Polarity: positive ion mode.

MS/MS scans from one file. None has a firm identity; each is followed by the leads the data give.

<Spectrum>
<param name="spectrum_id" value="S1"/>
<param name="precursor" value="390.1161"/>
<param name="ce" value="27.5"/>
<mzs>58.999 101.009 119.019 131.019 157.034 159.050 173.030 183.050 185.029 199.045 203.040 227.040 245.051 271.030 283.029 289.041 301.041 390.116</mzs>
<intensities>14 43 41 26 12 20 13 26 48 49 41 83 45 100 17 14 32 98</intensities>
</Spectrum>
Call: Candidate ion formulas, none certain: C17H21NNaO8+ (score 0.27, explains 75%).

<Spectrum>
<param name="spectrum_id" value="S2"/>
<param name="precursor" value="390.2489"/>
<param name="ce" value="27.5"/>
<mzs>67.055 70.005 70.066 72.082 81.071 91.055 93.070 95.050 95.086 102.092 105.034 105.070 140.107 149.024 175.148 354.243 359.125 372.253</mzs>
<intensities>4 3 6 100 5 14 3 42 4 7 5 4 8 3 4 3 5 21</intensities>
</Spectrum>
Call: Ion formula probably C19H36NO7+. The call may need more than this one scan. Estimated probability 0.64.

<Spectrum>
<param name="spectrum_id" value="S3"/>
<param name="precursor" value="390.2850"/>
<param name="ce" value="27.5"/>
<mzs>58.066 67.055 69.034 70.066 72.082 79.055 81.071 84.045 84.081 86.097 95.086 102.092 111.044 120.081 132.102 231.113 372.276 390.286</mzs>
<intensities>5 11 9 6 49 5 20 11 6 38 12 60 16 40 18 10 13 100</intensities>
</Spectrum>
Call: Ion formula probably C20H40NO6+. Estimated probability 0.59.
